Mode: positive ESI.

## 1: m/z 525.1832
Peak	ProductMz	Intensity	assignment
1	120.0445	1.00	C7H6NO+
2	121.0479	0.34
3	214.0722	0.12
4	389.1413	0.09
5	215.0756	0.08	C6H15O8+
6	241.0823	0.08	C10H13N2O5+
7	168.0652	0.07	C8H10NO3+
8	344.1177	0.06	C11H22NO11+
9	84.0444	0.05	C4H6NO+
10	259.0932	0.04
11	242.0858	0.04
12	343.1135	0.03
13	388.1392	0.03
14	260.0970	0.03
15	169.0692	0.03
16	129.0659	0.03
17	298.1132	0.02
18	196.0600	0.02
19	130.0501	0.02
Annotation: [M+H]+ of C22H28N4O11; best candidate, uncertain: Nc1ccc(C(=O)NC(CCC(=O)NC(CCC(=O)NC(CCC(=O)O)C(=O)O)C(=O)O)C(=O)O)cc1. Class: Carboxylic acids and derivatives. RT 1.7 min.
Chance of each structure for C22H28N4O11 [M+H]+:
- Nc1ccc(C(=O)NC(CCC(=O)NC(CCC(=O)NC(CCC(=O)O)C(=O)O)C(=O)O)C(=O)O)cc1 0.66
- other 0.34

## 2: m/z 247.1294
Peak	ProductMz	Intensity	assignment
1	72.0807	1.00	C4H10N+ valine immonium
2	84.0443	0.52	C4H6NO+
3	118.0862	0.20	C5H12NO2+ (*NC(C(=O)O)C(C)C)
4	184.0972	0.08	C9H14NO3+ (CH5NO2 lost)
5	130.0499	0.08	C5H8NO3+ (*C(=O)CCC(N)C(=O)O)
6	55.0542	0.08	C4H7+
7	156.1021	0.03
8	56.0494	0.03
Annotation: Likely gamma-glutamylvaline, CC(C)C(NC(=O)CCC(N)C(=O)O)C(=O)O (C10H18N2O5, [M+H]+). Class: Carboxylic acids and derivatives. RT 1.7 min.
Chance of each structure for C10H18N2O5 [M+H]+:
- gamma-glutamylvaline, CC(C)C(NC(=O)CCC(N)C(=O)O)C(=O)O 0.71
- 2-amino-5-[[(1S)-1-carboxybutyl]amino]-5-oxopentanoic acid, CCCC(NC(=O)CCC(N)C(=O)O)C(=O)O 0.04
- other 0.25

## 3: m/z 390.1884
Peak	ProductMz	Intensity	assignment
1	86.0963	1.00	C5H12N+
2	215.1395	0.51	C10H19N2O3+
3	84.0442	0.26	C4H6NO+
4	243.1347	0.21	C11H19N2O4+
5	259.0937	0.20
6	148.0606	0.17	C5H10NO4+
7	102.0548	0.17	C4H8NO2+
8	130.0498	0.14	C5H8NO3+
9	241.0815	0.10	C10H13N2O5+
10	289.8166	0.04
11	114.0018	0.04
12	73.1027	0.04
13	130.9473	0.03
14	213.0536	0.03
Annotation: Tentatively Leu-Glu-Glu, CC(C)CC(N)C(=O)NC(CCC(=O)O)C(=O)NC(CCC(=O)O)C(=O)O or a related isomer (C16H27N3O8, [M+H]+). Class: Polypeptides. RT 1.7 min.
Chance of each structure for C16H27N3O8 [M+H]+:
- Leu-Glu-Glu, CC(C)CC(N)C(=O)NC(CCC(=O)O)C(=O)NC(CCC(=O)O)C(=O)O 0.40
- Ile-Glu-Glu, CCC(C)C(N)C(=O)NC(CCC(=O)O)C(=O)NC(CCC(=O)O)C(=O)O 0.06
- other 0.54

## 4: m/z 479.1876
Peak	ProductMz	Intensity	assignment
1	138.0547	1.00	C7H8NO2+
2	204.0867	0.42	C8H14NO5+
3	186.0760	0.35	C8H12NO4+
4	168.0654	0.22	C8H10NO3+
5	144.0654	0.18	C6H10NO3+
6	126.0547	0.18	C6H8NO2+
7	84.0442	0.05	C4H6NO+
8	98.0598	0.04	C5H8NO+
9	96.0440	0.02
Annotation: [M+H-H2O]+ of C19H32N2O13; probably (NAG)(NAM)-None, CC(=O)NC1C(OC2C(CO)OC(O)C(NC(C)=O)C2OC(C)C(=O)O)OC(CO)C(O)C1O or a near isomer. Class: Organooxygen compounds. RT 1.7 min.
Chance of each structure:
- (NAG)(NAM)-None, CC(=O)NC1C(OC2C(CO)OC(O)C(NC(C)=O)C2OC(C)C(=O)O)OC(CO)C(O)C1O as [M+H-H2O]+ 0.48
- (NAG)(anNAM)-None, CC(=O)NC1C(OC2C3COC(O3)C(NC(C)=O)C2OC(C)C(=O)O)OC(CO)C(O)C1O as [M+H]+ 0.07
- beta-MurNAc-(1->4)-GlcpNAc, CC(=O)NC1C(O)OC(CO)C(OC2OC(CO)C(O)C(OC(C)C(=O)O)C2NC(C)=O)C1O as [M+H-H2O]+ 0.07
- CC(=O)NC1C(OC(=O)C(C)OC2C(O)C(CO)OC(O)C2NC(C)=O)OC(CO)C(O)C1O as [M+H-H2O]+ 0.03
- other 0.35

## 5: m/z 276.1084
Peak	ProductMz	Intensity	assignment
1	138.0551	1.00	C7H8NO2+
2	126.0550	0.21	C6H8NO2+
3	144.0657	0.20	C6H10NO3+
4	96.0443	0.17	C5H6NO+
5	84.0443	0.14	C4H6NO+
6	98.0599	0.11	C5H8NO+
7	109.0285	0.06	C6H5O2+
8	97.0283	0.05	C5H5O2+
9	168.0659	0.03
10	81.0333	0.02
11	205.0500	0.02
12	69.0334	0.02
Annotation: [M+H-H2O]+ of C11H19NO8; best candidate, uncertain: N-Acetylmuramic Acid, CC(=O)NC1C(O)OC(CO)C(O)C1OC(C)C(=O)O. Class: Organooxygen compounds. RT 1.7 min.
Chance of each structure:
- N-Acetylmuramic Acid, CC(=O)NC1C(O)OC(CO)C(O)C1OC(C)C(=O)O as [M+H-H2O]+ 0.62
- CC(O)=NC1C2OCC(O2)C(O)C1OC(C)C(=O)O as [M+H]+ 0.13
- other 0.25

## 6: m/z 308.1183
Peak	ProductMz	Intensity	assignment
1	122.0710	1.00	C6H8N3+
2	123.0788	0.41	C6H9N3+•
3	195.1127	0.31	C10H15N2O2+
4	81.0444	0.21	C4H5N2+
5	159.0584	0.21	C6H11N2OS+
6	308.1182	0.13	precursor
7	139.0975	0.07	C6H11N4+
8	167.1177	0.06	C9H15N2O+
9	70.0649	0.04	C4H8N+
10	141.0480	0.04	C6H9N2S+
11	125.0707	0.04
12	137.0819	0.03
13	98.0596	0.03
14	167.0923	0.02
15	150.0660	0.02
16	110.0711	0.02
Annotation: Best ion formula, uncertain: C13H18N5O2S+. This scan alone may not settle the call. RT 1.8 min.

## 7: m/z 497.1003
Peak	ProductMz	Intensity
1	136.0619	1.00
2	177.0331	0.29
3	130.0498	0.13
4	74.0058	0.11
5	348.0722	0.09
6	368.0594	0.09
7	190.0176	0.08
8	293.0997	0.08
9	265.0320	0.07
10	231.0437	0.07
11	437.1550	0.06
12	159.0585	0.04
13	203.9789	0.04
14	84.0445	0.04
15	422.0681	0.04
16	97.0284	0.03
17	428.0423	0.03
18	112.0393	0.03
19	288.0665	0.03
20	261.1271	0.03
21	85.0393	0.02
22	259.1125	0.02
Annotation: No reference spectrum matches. No confident formula. Low-mass fragments fit 136.0619 C5H6N5+, 130.0498 C5H8NO3+. RT 1.8 min.

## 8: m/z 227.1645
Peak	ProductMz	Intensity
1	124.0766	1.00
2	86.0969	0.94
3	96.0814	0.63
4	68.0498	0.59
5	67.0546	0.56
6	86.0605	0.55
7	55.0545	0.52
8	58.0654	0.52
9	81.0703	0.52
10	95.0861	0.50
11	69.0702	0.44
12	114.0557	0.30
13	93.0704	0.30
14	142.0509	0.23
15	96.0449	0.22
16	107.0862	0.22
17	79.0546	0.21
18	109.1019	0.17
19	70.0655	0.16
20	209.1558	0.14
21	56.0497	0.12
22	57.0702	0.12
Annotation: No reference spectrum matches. No confident formula. Low-mass fragments fit 95.0861 C7H11+, 93.0704 C7H9+, 81.0703 C6H9+, 79.0546 C6H7+, 69.0702 C5H9+, 67.0546 C5H7+, 57.0702 C4H9+, 55.0545 C4H7+. RT 1.8 min.

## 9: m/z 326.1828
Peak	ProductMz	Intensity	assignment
1	195.1132	1.00	C10H15N2O2+
2	326.1821	0.14	precursor
3	70.0650	0.11	C4H8N+
4	238.1193	0.11	C11H16N3O3+ (C3H8N2O lost)
5	167.1180	0.08	C9H15N2O+
6	184.8170	0.06
7	125.0705	0.06	C6H9N2O+
8	212.1423	0.05
9	127.9402	0.04
Annotation: Likely formula C14H23N5O4 ([M+H]+, ion C14H24N5O4+). Class: Carboxylic acids and derivatives. RT 1.8 min.

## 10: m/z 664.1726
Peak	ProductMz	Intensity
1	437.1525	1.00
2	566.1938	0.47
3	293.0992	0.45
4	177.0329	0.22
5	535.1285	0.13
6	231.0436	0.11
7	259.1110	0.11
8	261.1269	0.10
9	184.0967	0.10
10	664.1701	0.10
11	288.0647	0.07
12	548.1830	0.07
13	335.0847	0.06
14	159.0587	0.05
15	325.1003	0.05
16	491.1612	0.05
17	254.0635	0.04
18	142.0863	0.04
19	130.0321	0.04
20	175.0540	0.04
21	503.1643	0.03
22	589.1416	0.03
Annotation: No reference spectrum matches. No confident formula. Losses from the precursor: H3PO4 to 566.1938, C5H7NO3 to 535.1285. RT 1.9 min.

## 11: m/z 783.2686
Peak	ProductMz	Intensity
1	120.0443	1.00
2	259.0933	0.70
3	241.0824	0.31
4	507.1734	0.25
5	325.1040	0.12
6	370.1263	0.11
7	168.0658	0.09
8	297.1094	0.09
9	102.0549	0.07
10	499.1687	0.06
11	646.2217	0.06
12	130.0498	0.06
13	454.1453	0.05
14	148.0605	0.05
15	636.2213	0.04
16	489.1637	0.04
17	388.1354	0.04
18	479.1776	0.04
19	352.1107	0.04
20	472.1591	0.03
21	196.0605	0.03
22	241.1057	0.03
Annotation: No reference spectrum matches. No confident formula. Low-mass fragments fit 168.0658 C8H10NO3+, 130.0498 C5H8NO3+, 102.0549 C4H8NO2+. RT 1.9 min.

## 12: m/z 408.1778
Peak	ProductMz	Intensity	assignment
1	70.0648	1.00	C4H8N+
2	245.1133	0.82	C10H17N2O5+
3	136.0754	0.31	C8H10NO+
4	233.1286	0.11	C13H17N2O2+
5	261.1237	0.06	C14H17N2O3+
6	148.0604	0.04	C5H10NO4+
7	408.1778	0.03	precursor
8	227.1022	0.03
9	147.0439	0.02
Annotation: [M+H]+ of C19H25N3O7; probably Tyr-Pro-Glu, NC(Cc1ccc(O)cc1)C(=O)N1CCCC1C(=O)NC(CCC(=O)O)C(=O)O or a near isomer. Class: Polypeptides. RT 2.0 min.
Chance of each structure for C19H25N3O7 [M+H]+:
- Tyr-Pro-Glu, NC(Cc1ccc(O)cc1)C(=O)N1CCCC1C(=O)NC(CCC(=O)O)C(=O)O 0.77
- other 0.23

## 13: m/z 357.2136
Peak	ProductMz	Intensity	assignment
1	70.0650	1.00	C4H8N+
2	244.1300	0.76
3	147.0766	0.49	C5H11N2O3+
4	130.0499	0.21	C5H8NO3+
5	86.0963	0.17	C5H12N+
6	183.1496	0.12	C10H19N2O+
7	84.0443	0.08	C4H6NO+
8	227.1037	0.07
9	211.1438	0.06	C11H19N2O2+
10	244.1557	0.04
11	110.0540	0.03
12	84.0809	0.03
Annotation: Tentatively Ile-Pro-Gln, CCC(C)C(N)C(=O)N1CCCC1C(=O)NC(CCC(N)=O)C(=O)O or a related isomer (C16H28N4O5, [M+H]+). RT 2.0 min.
Chance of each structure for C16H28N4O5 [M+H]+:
- Leu-Pro-Gln, CC(C)CC(N)C(=O)N1CCCC1C(=O)NC(CCC(N)=O)C(=O)O 0.24
- Ile-Pro-Gln, CCC(C)C(N)C(=O)N1CCCC1C(=O)NC(CCC(N)=O)C(=O)O 0.15
- other 0.61

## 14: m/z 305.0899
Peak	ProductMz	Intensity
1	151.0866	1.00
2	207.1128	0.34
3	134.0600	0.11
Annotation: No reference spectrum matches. Ranked ion formulas (unconfirmed): C11H18N2O6P+ (score 0.68, explains 100%). Top candidate: [M+H]+ of C11H17N2O6P. Assuming C11H18N2O6P+: peaks explained: 207.1128 C11H15N2O2+, 151.0866 C8H11N2O+, 134.0600 C8H8NO+. Losses from the precursor: H3PO4 to 207.1128. RT 2.0 min.

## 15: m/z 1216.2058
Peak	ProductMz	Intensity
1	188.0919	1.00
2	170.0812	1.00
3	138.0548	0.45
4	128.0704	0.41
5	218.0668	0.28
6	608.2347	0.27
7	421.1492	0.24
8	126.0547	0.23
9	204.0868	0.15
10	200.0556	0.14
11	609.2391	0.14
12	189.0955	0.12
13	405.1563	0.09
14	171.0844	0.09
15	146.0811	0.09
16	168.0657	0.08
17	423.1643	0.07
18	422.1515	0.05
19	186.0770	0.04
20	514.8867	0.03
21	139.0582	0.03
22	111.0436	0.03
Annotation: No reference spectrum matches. No confident formula. Low-mass fragments fit 170.0812 C8H12NO3+, 168.0657 C8H10NO3+, 146.0811 C6H12NO3+, 138.0548 C7H8NO2+, 128.0704 C6H10NO2+, 126.0547 C6H8NO2+. RT 2.0 min.

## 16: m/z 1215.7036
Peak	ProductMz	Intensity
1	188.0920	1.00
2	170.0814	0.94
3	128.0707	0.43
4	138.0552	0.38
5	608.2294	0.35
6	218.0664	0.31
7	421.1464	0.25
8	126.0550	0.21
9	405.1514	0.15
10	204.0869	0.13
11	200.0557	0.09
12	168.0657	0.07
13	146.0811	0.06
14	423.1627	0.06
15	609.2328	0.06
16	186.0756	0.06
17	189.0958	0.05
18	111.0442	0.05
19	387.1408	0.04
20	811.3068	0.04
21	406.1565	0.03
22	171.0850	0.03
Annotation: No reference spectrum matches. No confident formula. Low-mass fragments fit 170.0814 C8H12NO3+, 168.0657 C8H10NO3+, 146.0811 C6H12NO3+, 138.0552 C7H8NO2+, 128.0707 C6H10NO2+, 126.0550 C6H8NO2+. RT 2.0 min.

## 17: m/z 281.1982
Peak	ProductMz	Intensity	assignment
1	151.0876	1.00
2	205.1354	0.91
3	114.0920	0.71	C6H12NO+
4	122.0720	0.36	C6H8N3+
5	123.0799	0.33	C8H11O+
6	281.1999	0.29	precursor
7	108.0813	0.28	C7H10N+
8	72.0811	0.25	C4H10N+
9	222.1621	0.24
10	163.0882	0.19
11	139.0987	0.19
12	123.0562	0.18
13	82.0656	0.16	C5H8N+
14	110.0971	0.14	C7H12N+
15	70.0654	0.13	C4H8N+
16	94.0289	0.12	C5H4NO+
17	169.1349	0.11
18	81.0449	0.11	C4H5N2+
19	264.1719	0.10
20	80.0498	0.09	C5H6N+
21	84.0813	0.06	C5H10N+
22	59.0492	0.06	C3H7O+
Annotation: Likely formula C14H24N4O2 ([M+H]+, ion C14H25N4O2+). RT 2.1 min.

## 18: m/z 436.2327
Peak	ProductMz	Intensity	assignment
1	110.0712	1.00	C5H8N3+
2	155.0932	0.23	C6H11N4O+
3	111.0748	0.22
4	267.1296	0.19
5	136.0619	0.19	C5H6N5+
6	266.1256	0.18	C13H18N2O4+•
7	250.1018	0.13
8	306.1385	0.13
9	249.0966	0.09
10	324.1511	0.09
11	156.0966	0.08
12	289.1156	0.08
13	409.2381	0.08
14	149.0235	0.08	C8H5O3+
15	86.0963	0.08	C5H12N+
16	186.0862	0.07
17	70.1015	0.07
18	224.9215	0.06
19	204.2542	0.06
Annotation: Best ion formula, uncertain: C19H30N7O5+. RT 2.1 min.

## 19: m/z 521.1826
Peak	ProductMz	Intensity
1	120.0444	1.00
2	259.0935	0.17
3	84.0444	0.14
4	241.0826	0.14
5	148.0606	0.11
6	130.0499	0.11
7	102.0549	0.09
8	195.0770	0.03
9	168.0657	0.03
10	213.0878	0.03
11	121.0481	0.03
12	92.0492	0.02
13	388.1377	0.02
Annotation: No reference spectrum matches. No confident formula. Low-mass fragments fit 148.0606 C5H10NO4+, 130.0499 C5H8NO3+, 102.0549 C4H8NO2+, 84.0444 C4H6NO+. RT 2.1 min.

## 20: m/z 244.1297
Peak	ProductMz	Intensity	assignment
1	70.0650	1.00	C4H8N+
2	114.0661	0.22	C4H8N3O+
3	84.0807	0.12	C5H10N+
4	130.0504	0.10	C5H8NO3+
5	55.9345	0.08
6	147.0761	0.08	C5H11N2O3+ (C5H7NO lost)
7	115.0106	0.07
8	188.9256	0.06
9	94.0246	0.05
10	142.0342	0.05
11	216.1751	0.05
Annotation: Best ion formula, uncertain: C10H18N3O4+. RT 2.1 min.
Chance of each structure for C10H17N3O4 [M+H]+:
- Pro-Gln, NC(=O)CCC(NC(=O)C1CCCN1)C(=O)O 0.20
- Prolyl-Gamma-glutamate, NC(CCC(=O)NC(=O)C1CCCN1)C(=O)O 0.14
- other 0.66

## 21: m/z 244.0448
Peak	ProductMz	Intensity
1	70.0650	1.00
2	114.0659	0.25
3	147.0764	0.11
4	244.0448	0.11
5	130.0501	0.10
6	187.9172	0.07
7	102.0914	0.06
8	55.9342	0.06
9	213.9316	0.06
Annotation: Composition C8H7N5NaO3+; not identified further. This ion alone may not settle the call. Much of the strong signal is not assigned to this ion. RT 2.1 min.

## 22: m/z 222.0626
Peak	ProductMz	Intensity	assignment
1	180.0517	1.00	C6H6N5O2+ (C2H2O lost)
2	208.0466	0.53	C7H6N5O3+ (CH2 lost)
3	222.0625	0.26	precursor
4	107.0352	0.24	C4H3N4+
5	134.0461	0.19	C5H4N5+ (C3H4O3 lost)
6	181.0358	0.17	C6H5N4O3+ (C2H3N lost)
7	67.0290	0.17	C3H3N2+
8	162.0411	0.15	C6H4N5O+ (C2H4O2 lost)
9	135.0301	0.15	C5H3N4O+ (C3H5NO2 lost)
10	80.0243	0.08	C3H2N3+
11	120.0191	0.08
12	108.0193	0.05	C4H2N3O+
13	69.0083	0.04	C2HN2O+
14	152.0570	0.04
15	153.0412	0.04
16	128.0458	0.03
17	92.0245	0.03
18	119.0354	0.02
19	163.0253	0.02
Annotation: Tentatively COC(=O)c1cnc2nc(N)[nH]c(=O)c2n1 or a related isomer (C8H7N5O3, [M+H]+). Class: Pteridines and derivatives. RT 2.1 min.
Chance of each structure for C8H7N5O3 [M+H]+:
- COC(=O)c1cnc2nc(N)[nH]c(=O)c2n1 0.33
- other 0.67

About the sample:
Sample origin: Escherichia coli
Mass spectrometer: Orbitrap ID-X
Extract: methanol pellet extraction
Method: Orbitrap ID-X LC-MS/MS
Medium: M9
Project: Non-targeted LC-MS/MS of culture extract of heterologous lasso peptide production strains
